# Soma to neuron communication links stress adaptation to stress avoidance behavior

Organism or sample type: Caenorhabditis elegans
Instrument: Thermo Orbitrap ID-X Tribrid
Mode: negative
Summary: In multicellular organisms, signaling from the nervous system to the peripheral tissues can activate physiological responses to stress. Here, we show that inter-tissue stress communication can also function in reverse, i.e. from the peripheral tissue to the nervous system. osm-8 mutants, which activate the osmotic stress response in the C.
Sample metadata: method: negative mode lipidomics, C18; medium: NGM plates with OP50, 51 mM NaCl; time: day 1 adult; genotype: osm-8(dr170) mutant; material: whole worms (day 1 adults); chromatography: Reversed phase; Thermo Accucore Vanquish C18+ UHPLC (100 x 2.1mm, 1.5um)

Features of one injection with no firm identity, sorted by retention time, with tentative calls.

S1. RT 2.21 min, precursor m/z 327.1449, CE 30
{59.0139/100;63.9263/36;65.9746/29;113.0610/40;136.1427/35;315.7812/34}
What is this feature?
Tentative composition C16H23O7-. This scan alone may not settle the call. Estimated probability 0.90. The spectrum may be mixed.
Fragment ions: 59.0139: C2H3O2-; 113.0610: C6H9O2-

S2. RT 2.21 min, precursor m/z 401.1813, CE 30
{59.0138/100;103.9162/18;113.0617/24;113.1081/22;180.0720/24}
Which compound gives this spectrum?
Tentative composition C19H29O9-. Estimated probability 0.64. The spectrum may be mixed.
Fragment ions: 59.0138: C2H3O2-; 113.0617: C6H9O2-

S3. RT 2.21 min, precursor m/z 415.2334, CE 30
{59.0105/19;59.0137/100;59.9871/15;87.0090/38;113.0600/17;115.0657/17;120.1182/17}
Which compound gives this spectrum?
Tentative composition C21H35O8-. Estimated probability 0.59. The spectrum may be mixed.
Fragment ions: 59.0137: C2H3O2-; 87.0090: C3H3O3-; 113.0600: C6H9O2-

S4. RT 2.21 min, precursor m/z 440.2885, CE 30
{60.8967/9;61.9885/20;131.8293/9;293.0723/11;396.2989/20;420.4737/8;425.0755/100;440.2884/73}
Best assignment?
Tentative composition C28H39O4-. The selected precursor is its M+1 isotope peak. The spectrum may be mixed.

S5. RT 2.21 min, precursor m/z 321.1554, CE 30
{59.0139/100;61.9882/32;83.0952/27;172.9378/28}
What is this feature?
Composition C14H25O8-; not identified further. This scan alone may not settle the call. Estimated probability 0.95. The spectrum may be mixed.
Fragment ions: 59.0139: C2H3O2-

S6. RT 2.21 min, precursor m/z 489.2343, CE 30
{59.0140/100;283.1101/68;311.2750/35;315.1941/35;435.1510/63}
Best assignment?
Tentative composition C23H37O11-. This scan alone may not settle the call. The spectrum may be mixed.

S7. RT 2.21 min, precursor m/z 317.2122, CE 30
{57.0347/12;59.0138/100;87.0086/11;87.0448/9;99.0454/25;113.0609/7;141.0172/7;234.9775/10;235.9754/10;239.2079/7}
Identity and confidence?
Tentative composition C20H29O3-. Estimated probability 0.85. The spectrum may be mixed.
Fragment ions: 57.0347: C3H5O-; 59.0138: C2H3O2-; 87.0086: C3H3O3-; 87.0448: C4H7O2-; 99.0454: C5H7O2-; 113.0609: C6H9O2-

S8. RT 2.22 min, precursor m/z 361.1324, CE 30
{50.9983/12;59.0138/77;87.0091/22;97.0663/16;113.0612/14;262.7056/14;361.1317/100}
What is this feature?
Ranked ion formulas (unconfirmed): C16H25O7S-, score 0.69. If right, neutral C16H26O7S, [M-H]-. If C16H25O7S-: assigned ions: 113.0612 C6H9O2-, 97.0663 C6H9O-, 87.0091 C3H3O3-, 59.0138 C2H3O2-. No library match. The spectrum may be mixed.
